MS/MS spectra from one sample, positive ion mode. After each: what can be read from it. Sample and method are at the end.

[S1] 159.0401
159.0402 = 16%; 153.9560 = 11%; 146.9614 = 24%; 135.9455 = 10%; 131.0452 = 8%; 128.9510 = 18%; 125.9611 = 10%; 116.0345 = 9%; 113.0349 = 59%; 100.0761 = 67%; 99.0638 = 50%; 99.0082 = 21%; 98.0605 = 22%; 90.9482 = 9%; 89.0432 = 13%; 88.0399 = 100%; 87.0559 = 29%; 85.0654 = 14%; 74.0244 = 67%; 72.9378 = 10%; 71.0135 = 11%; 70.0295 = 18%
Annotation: Best ion formula, uncertain: C5H7N2O4+. This spectrum alone may not be enough to confirm it. RT 3.4 min.
Peaks: 70.0295 = C3H4NO+ loss of C2H3NO3; 71.0135 = C3H3O2+ loss of C2H4N2O2; 74.0244 = C2H4NO2+ loss of C3H3NO2; 87.0559 = C3H7N2O+ loss of C2O3; 88.0399 = C3H6NO2+ loss of C2HNO2; 99.0082 = C4H3O3+ loss of CH4N2O; 113.0349 = C4H5N2O2+ loss of CH2O2; 116.0345 = C4H6NO3+ loss of HNCO; 131.0452 = C4H7N2O3+ loss of CO; 159.0402 = C5H7N2O4+ (precursor)
Possible structures for C5H6N2O4 [M+H]+ (probability): 0.47 Dihydroorotic acid, O=C(O)C1CC(O)=NC(O)=N1; 0.53 something else

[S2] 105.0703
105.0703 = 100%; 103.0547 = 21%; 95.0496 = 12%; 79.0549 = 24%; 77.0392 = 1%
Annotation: Ion formula C8H9+; adduct and structure open. RT 3.4 min.

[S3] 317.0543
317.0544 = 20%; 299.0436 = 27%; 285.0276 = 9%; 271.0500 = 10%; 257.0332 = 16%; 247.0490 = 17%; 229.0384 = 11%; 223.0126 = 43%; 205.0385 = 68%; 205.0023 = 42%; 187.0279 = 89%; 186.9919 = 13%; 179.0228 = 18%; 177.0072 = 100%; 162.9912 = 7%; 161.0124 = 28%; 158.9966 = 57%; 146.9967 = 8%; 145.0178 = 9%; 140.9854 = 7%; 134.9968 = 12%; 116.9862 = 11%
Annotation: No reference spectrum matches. No confident formula. Neutral losses: H2O to 299.0436, C2H4O2 to 257.0332. RT 3.5 min.

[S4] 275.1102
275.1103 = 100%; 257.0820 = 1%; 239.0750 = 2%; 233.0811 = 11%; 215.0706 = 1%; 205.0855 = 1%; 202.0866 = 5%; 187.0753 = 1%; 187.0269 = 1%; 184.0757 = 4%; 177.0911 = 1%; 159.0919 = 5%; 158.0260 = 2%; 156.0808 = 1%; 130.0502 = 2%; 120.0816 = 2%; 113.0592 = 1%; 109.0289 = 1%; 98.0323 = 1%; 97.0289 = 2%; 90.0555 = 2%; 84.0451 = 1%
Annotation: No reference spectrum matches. No confident formula. Low-mass fragments fit 130.0502 C5H8NO3+, 109.0289 C6H5O2+, 97.0289 C5H5O2+, 90.0555 C3H8NO2+, 84.0451 C4H6NO+. RT 3.6 min.

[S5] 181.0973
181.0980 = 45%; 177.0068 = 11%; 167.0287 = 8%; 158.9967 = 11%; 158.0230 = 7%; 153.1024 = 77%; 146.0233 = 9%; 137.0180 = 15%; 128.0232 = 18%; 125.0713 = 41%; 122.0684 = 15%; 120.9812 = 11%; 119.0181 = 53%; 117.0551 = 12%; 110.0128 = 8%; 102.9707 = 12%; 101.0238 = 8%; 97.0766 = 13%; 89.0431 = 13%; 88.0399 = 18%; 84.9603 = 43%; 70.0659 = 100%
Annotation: Best ion formula, uncertain: C9H13N2O2+. RT 3.7 min.
Peaks: 70.0659 = C4H8N+ loss of C5H5NO2; 88.0399 = C3H6NO2+ loss of C6H7N; 97.0766 = C5H9N2+ loss of C4H4O2; 125.0713 = C6H9N2O+ loss of C3H4O; 153.1024 = C8H13N2O+ loss of CO; 181.0980 = C9H13N2O2+ (precursor)

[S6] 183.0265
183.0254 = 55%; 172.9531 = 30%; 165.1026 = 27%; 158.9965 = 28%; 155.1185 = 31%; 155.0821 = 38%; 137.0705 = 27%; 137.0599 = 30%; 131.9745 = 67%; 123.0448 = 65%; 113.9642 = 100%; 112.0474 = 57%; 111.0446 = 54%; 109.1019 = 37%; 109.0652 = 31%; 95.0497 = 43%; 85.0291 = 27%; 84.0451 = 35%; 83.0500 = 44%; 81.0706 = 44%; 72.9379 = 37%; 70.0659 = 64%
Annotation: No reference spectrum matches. No confident formula. Low-mass fragments fit 111.0446 C6H7O2+, 85.0291 C4H5O2+. RT 3.8 min.

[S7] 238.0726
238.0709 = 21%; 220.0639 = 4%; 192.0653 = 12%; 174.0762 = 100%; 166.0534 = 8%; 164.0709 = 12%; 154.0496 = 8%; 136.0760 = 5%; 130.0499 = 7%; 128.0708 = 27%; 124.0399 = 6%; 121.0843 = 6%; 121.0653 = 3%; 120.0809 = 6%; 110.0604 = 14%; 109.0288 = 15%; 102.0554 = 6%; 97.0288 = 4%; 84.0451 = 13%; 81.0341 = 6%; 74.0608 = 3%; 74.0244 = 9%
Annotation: Ion formula C11H12NO5+; adduct and structure open. RT 3.8 min.

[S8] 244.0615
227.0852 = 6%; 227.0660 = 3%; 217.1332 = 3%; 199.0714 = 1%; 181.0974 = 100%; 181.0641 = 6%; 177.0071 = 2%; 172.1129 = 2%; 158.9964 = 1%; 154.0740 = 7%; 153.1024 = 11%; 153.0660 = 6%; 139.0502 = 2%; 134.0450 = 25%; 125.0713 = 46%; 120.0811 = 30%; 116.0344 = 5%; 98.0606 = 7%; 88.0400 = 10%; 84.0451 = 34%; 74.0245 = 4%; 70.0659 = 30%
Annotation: Ion formula C8H15NNaO4S+; adduct and structure open. Another ion of the same compound would help confirm this. Some main peaks are unassigned, so the spectrum may be mixed. RT 3.8 min.

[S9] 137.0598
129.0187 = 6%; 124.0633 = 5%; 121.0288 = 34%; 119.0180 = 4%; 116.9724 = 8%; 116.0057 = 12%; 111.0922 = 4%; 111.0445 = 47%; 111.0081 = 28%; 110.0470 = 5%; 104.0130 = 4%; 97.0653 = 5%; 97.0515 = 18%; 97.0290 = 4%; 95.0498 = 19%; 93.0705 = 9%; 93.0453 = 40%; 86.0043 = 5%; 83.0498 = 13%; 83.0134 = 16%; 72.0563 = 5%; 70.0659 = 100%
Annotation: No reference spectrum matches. No confident formula. Neutral losses: C2H2O to 95.0498. Low-mass fragments fit 111.0445 C6H7O2+, 97.0653 C6H9O+, 95.0498 C6H7O+, 93.0705 C7H9+, 93.0453 C5H5N2+, 83.0498 C5H7O+, 83.0134 C4H3O2+. RT 3.9 min.

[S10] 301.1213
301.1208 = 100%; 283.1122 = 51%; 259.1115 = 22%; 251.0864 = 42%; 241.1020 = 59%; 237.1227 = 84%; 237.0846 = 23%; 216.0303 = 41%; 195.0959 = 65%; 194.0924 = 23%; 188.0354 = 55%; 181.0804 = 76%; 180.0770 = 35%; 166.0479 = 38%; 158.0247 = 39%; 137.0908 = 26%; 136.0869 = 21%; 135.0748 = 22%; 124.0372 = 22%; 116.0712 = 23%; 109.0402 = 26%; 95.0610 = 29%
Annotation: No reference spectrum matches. No confident formula. Neutral losses: H2O to 283.1122, C2H2O to 259.1115. Low-mass fragments fit 136.0869 C7H10N3+, 116.0712 C5H10NO2+, 109.0402 C5H5N2O+, 95.0610 C5H7N2+. RT 3.9 min.

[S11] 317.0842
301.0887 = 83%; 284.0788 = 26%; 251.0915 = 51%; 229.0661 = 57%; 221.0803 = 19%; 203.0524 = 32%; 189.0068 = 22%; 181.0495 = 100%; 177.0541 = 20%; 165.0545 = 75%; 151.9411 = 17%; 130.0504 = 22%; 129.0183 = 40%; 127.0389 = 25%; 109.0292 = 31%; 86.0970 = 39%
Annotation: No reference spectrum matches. No confident formula. Low-mass fragments fit 129.0183 C5H5O4+, 127.0389 C6H7O3+, 109.0292 C6H5O2+, 86.0970 C5H12N+. Commonly read as 86.0970 (leucine or isoleucine immonium), though other structures fit. RT 4.0 min.

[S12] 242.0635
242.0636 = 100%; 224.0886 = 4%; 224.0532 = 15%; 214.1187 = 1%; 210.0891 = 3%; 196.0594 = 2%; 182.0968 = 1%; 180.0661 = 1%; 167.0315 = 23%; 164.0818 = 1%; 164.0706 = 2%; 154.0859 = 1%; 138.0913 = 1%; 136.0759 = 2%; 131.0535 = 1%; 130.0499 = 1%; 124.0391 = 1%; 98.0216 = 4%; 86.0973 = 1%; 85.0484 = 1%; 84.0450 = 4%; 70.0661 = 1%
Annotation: C8H13NNaO6+; most likely C8H13NO6 as [M+Na]+. No structure assigned. Class: Carboxylic acids and derivatives. RT 4.1 min.
Peaks: 84.0450 = C4H6NO+ loss of C4H7NaO5; 86.0973 = C5H12N+ loss of C3HNaO6; 98.0216 = C2H5NNaO2+ loss of C6H8O4; 124.0391 = C6H6NO2+ loss of C2H7NaO4; 167.0315 = C6H8NaO4+ loss of C2H5NO2; 196.0594 = C7H11NNaO4+ loss of CH2O2; 224.0532 = C8H11NNaO5+ loss of H2O; 242.0636 = C8H13NNaO6+ (precursor)

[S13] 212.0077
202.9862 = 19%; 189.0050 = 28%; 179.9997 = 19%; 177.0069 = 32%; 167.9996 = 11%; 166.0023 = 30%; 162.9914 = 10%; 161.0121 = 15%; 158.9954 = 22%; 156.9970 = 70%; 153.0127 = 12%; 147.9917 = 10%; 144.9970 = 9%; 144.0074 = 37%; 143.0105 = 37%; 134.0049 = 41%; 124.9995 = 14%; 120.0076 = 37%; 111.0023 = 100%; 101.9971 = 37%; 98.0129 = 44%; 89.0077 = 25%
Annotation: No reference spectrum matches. No confident formula. Neutral losses: CH2O2 to 166.0023, CH2O2 + H2O to 147.9917. RT 4.1 min.

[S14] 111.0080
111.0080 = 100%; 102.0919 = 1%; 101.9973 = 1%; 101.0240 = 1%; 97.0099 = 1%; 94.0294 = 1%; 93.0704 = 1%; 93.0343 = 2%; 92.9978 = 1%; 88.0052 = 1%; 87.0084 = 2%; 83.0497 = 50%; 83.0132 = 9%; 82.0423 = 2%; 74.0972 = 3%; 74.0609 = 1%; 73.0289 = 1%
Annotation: Ion formula C5H3O3+; adduct and structure open. May be an in-source fragment. RT 4.1 min.

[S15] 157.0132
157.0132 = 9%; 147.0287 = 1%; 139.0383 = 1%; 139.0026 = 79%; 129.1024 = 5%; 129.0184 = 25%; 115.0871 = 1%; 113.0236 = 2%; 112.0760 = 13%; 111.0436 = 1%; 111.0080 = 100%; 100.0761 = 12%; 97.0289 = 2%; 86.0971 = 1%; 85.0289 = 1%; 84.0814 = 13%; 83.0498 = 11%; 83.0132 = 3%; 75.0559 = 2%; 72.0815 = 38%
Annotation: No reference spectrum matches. No confident formula. Neutral losses: H2O to 139.0026, CO to 129.0184, CH2O2 to 111.0080. Low-mass fragments fit 129.0184 C5H5O4+, 111.0080 C5H3O3+. RT 4.1 min.

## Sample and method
Source given for the study: Streptomyces
Acquired on: Q Exactive
This injection: genotype: wild type; extract: methanol
Study: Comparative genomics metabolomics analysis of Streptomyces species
